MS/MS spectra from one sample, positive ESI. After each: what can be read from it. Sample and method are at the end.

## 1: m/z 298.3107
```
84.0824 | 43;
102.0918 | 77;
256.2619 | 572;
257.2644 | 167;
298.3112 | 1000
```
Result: Composition C19H40NO+; not identified further. This scan alone may not settle the call. tR 9.3 min.

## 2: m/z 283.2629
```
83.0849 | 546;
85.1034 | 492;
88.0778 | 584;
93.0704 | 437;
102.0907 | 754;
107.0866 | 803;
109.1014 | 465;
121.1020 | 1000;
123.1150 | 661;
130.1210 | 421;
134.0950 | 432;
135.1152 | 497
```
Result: Likely formula C18H34O2 ([M+H]+, ion C18H35O2+). tR 9.1 min.

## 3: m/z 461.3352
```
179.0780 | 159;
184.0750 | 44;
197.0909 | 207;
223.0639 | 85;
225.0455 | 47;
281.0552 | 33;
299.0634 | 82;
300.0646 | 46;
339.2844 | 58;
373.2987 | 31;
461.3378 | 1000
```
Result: Ion formula probably C25H46N2NaO4+. tR 8.3 min.

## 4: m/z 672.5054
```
230.2114 | 57 <C13H28NO2+>;
245.2268 | 40;
248.2369 | 119;
250.2530 | 109 <C17H32N+>;
262.2530 | 1000 <C18H32N+>;
263.2563 | 198;
280.2635 | 148 <C18H34NO+>;
462.4302 | 61;
474.4309 | 226 <C31H56NO2+>;
475.4335 | 82;
476.4442 | 56;
492.4410 | 175 <C31H58NO3+>;
493.4469 | 58;
654.4940 | 61 <C37H68NO8+ (loss of H2O)>
```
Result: Probably HexCer 31:2;O3, C37H69NO9, as [M+H]+. (p = 0.81). tR 9.2 min.

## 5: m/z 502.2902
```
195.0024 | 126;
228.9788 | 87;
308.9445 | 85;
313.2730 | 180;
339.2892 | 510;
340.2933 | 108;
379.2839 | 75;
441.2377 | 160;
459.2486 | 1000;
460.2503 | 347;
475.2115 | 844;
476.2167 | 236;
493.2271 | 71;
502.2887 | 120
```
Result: Likely formula C23H46NO7P ([M+Na]+, ion C23H46NNaO7P+). tR 7.1 min.

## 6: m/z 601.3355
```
98.9853 | 21;
155.0130 | 124;
173.0210 | 31;
261.0341 | 22;
267.2666 | 33;
317.0594 | 21;
335.0727 | 37;
341.3064 | 1000 <C21H41O3+>;
342.3103 | 214;
343.3112 | 33;
429.3204 | 25
```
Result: Probably LPI 18:0, C27H53O12P, as [M+H]+. (p = 0.78). tR 7.5 min.

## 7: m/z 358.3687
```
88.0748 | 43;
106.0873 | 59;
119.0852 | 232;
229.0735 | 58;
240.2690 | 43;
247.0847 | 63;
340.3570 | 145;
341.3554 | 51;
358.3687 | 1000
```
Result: Composition C22H48NO2+; not identified further. tR 8.1 min.

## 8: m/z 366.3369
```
81.0731 | 43;
95.0868 | 91 <C7H11+>;
109.1009 | 41 <C8H13+>;
119.0838 | 54;
123.1165 | 60 <C9H15+>;
275.1495 | 53;
307.2645 | 1000 <C20H35O2+ (loss of C3H9N)>;
308.2654 | 203;
366.3372 | 234 <C23H44NO2+ precursor>
```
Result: Ion formula probably C23H44NO2+. This ion alone may not settle the call. (p = 0.77). tR 7.5 min.

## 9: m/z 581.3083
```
98.9854 | 167 <H4O4P+>;
104.1068 | 160;
135.1167 | 54 <C10H15+>;
155.0105 | 1000 <C3H8O5P+>;
156.0151 | 66;
247.2398 | 88;
265.2513 | 194;
317.0602 | 63;
339.2898 | 265 <C21H39O3+>;
340.2929 | 108;
449.1938 | 66 <C20H34O9P+>;
459.2552 | 46;
478.2672 | 62;
534.2810 | 48
```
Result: Tentatively the lipid LPI 18:1 (C27H51O12P, [M+H-H2O]+). (p = 0.52). tR 7.0 min.

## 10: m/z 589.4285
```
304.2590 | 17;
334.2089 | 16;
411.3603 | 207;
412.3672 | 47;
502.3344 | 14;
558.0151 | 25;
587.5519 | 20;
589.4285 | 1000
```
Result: Likely formula C30H62O9 ([M+Na]+, ion C30H62NaO9+). This ion alone may not settle the call. (p = 0.73). tR 8.5 min.

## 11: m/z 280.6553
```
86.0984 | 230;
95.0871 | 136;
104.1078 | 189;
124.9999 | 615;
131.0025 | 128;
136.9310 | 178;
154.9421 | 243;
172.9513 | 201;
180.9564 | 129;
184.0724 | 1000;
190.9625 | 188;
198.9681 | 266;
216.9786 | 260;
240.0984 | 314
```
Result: Reads as inorganic or metal-containing ion. This scan alone may not settle the call. (p = 0.78). tR 7.1 min.

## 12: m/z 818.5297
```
86.0975 | 48 <C5H12N+>;
146.9801 | 161 <C3HNO6+•>;
184.0735 | 1000;
185.0770 | 97;
635.4647 | 858;
636.4700 | 353;
637.4777 | 258;
638.4810 | 100;
759.4565 | 516;
760.4619 | 227;
761.4703 | 202;
762.4765 | 55;
816.5806 | 43;
818.5330 | 479
```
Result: Ion formula probably C44H78NNaO9P+. (p = 0.83). tR 9.3 min.

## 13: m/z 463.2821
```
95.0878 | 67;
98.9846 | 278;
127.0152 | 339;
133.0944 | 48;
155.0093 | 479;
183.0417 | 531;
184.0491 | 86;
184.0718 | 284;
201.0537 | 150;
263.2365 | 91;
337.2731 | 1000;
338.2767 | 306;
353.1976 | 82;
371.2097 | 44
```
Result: Composition C23H44O7P+; not identified further. This scan alone may not settle the call. tR 7.6 min.

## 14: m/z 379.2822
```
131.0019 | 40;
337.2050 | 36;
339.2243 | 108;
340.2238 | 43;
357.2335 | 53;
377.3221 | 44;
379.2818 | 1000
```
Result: Composition C21H40NaO4+; not identified further. This ion alone may not settle the call. tR 8.6 min.

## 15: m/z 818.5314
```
146.9818 | 222 <C2H5NaO4P+>;
184.0734 | 550;
633.4501 | 171;
634.4525 | 85;
635.4643 | 1000;
636.4685 | 452;
637.4724 | 97;
757.4435 | 87;
759.4580 | 678 <C41H69NaO9P+ (loss of C3H9N)>;
760.4604 | 316;
761.4650 | 76;
816.5156 | 102;
816.5703 | 83;
818.5306 | 830 <C44H78NNaO9P+ precursor>
```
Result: Likely formula C44H78NO9P ([M+Na]+, ion C44H78NNaO9P+). (p = 0.81). tR 8.9 min.

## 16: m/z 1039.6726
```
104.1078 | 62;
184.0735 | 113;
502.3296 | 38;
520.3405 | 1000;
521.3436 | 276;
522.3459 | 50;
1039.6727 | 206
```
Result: Ion formula probably C52H101N2O14P2+. Much of the strong signal is not assigned to this ion. tR 6.8 min.

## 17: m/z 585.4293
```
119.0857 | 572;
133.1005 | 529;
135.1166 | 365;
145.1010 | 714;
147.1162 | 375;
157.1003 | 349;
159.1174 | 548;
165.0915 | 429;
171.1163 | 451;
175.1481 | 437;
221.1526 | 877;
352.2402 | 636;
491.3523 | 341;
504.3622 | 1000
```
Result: Ion formula probably C40H57O3+. tR 9.4 min.

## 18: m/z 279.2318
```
67.0570 | 198;
79.0545 | 136 <C6H7+>;
81.0715 | 990;
82.0762 | 83;
93.0709 | 169 <C7H9+>;
95.0866 | 1000 <C7H11+>;
107.0866 | 109 <C8H11+>;
109.1021 | 687 <C8H13+>;
121.1023 | 101 <C9H13+>;
123.1170 | 318 <C9H15+>;
131.0860 | 116 <C10H11+>;
135.1164 | 133;
137.1331 | 81 <C10H17+>;
279.2305 | 147 <C18H31O2+ precursor>
```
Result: Probably FA 18:3, C18H30O2, as [M+H]+. (p = 0.82). tR 8.2 min.

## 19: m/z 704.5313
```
184.0735 | 156 <C9H12O4+•>;
244.2270 | 83;
262.2539 | 273 <C18H32N+>;
263.2406 | 63;
280.2635 | 382 <C18H34NO+>;
281.2664 | 104;
298.2746 | 246 <C18H36NO2+>;
506.4553 | 209;
507.4645 | 64;
524.4677 | 1000 <C32H62NO4+>;
525.4717 | 330;
526.4738 | 76;
542.4780 | 436 <C32H64NO5+>;
543.4817 | 156
```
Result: Tentatively the lipid HexCer 32:1;O4 (C38H73NO10, [M+H]+). (p = 0.67). tR 9.1 min.

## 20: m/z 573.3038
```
98.9847 | 30;
155.0104 | 123 <C3H8O5P+>;
173.0216 | 35;
239.2377 | 37;
261.0371 | 30;
313.2740 | 1000 <C19H37O3+>;
314.2782 | 210;
315.2780 | 26
```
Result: Probably LPI 16:0, C25H49O12P, as [M+H]+. (p = 0.90). tR 6.8 min.

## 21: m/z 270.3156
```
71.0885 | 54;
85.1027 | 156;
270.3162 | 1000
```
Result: Composition C18H40N+; not identified further. This scan alone may not settle the call. tR 8.2 min.

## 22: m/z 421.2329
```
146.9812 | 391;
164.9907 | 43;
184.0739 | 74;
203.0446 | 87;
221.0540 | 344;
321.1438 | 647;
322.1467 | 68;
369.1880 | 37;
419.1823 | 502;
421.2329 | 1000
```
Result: Composition C18H39NaO7P+; not identified further. This scan alone may not settle the call. tR 7.3 min.

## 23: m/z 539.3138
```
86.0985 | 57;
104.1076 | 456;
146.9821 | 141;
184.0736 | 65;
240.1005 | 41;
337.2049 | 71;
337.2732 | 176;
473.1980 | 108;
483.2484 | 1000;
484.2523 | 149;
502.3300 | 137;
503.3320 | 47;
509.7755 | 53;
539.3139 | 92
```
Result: Ion formula probably C29H48O7P+. This ion alone may not settle the call. tR 6.8 min.

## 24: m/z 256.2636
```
69.0717 | 65;
70.0672 | 71;
81.0727 | 20;
83.0880 | 56;
84.0821 | 144 <C5H10N+>;
96.0802 | 19 <C6H10N+>;
97.1017 | 26 <C7H13+>;
98.0975 | 55 <C6H12N+>;
112.1142 | 19;
196.2039 | 19;
210.2194 | 17;
238.2532 | 178 <C16H32N+ (loss of H2O)>;
239.2565 | 26;
256.2634 | 1000 <C16H34NO+ precursor>
```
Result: Likely formula C16H33NO ([M+H]+, ion C16H34NO+). This scan alone may not settle the call. (p = 0.78). tR 9.2 min.

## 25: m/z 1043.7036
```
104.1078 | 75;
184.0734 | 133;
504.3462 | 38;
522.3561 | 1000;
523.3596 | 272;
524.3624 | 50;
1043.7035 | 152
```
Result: Composition C52H105N2O14P2+; not identified further. Much of the strong signal is not assigned to this ion. tR 7.2 min.

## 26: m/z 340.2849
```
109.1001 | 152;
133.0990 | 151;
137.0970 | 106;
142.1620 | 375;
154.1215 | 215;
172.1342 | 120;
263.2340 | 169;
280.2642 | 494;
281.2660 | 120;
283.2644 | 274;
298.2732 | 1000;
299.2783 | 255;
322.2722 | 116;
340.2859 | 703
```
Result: Composition C20H38NO3+; not identified further. This scan alone may not settle the call. tR 7.9 min.

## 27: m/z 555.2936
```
85.1036 | 62;
104.1073 | 77;
109.1031 | 49;
140.0670 | 282;
155.0105 | 1000 <C3H8O5P+>;
184.0695 | 52;
239.2388 | 142 <C16H31O+>;
313.2702 | 242;
314.2738 | 56;
317.0604 | 64;
393.2407 | 49 <C19H38O6P+>
```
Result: Probably LPI 16:0, C25H49O12P, as [M+H-H2O]+. This scan alone may not settle the call. (p = 0.70). tR 6.9 min.

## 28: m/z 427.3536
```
105.0664 | 190 <C3H9N2O2+>;
126.0920 | 45 <C7H12NO+>;
143.1179 | 287 <C7H15N2O+>;
171.1125 | 104;
172.0973 | 1000 <C8H14NO3+>;
173.1006 | 82;
189.1236 | 431 <C8H17N2O3+>;
279.2784 | 49;
296.2561 | 65;
297.2904 | 65 <C18H37N2O+>;
325.2850 | 203 <C19H37N2O2+>;
326.2686 | 324;
327.2728 | 55;
343.2979 | 92 <C19H39N2O3+ (loss of C5H8O)>
```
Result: [M+H]+ of C24H46N2O4; a weak lead is 6-(dodecanoylamino)-2-(hexanoylamino)hexanoic acid, CCCCCCCCCCCC(=O)NCCCCC(NC(=O)CCCCC)C(=O)O or something close to it. Class: Carboxylic acids and derivatives. (p = 0.52). tR 8.4 min.

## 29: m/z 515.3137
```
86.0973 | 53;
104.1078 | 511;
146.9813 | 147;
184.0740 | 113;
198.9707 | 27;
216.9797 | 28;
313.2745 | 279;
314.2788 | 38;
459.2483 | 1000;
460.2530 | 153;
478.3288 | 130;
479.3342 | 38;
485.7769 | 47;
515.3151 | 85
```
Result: Low-mass fragments fit 104.1078 C5H14NO+, 86.0973 C5H12N+. Often a marker: 104.1078 (choline); isomers are possible. tR 7.0 min.

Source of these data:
Source given for the study: food metagenome
Instrument: maXis
Material: Lentils_dry_cooked_NS_as_to_fat_added_in_cooking
Food category: food_source_plant
Extract: ethanol-water (19:1)
Method: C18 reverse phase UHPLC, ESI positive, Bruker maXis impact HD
Setting: solid material, frozen
Dataset: GFOP - Food - Beverage - Data set 1
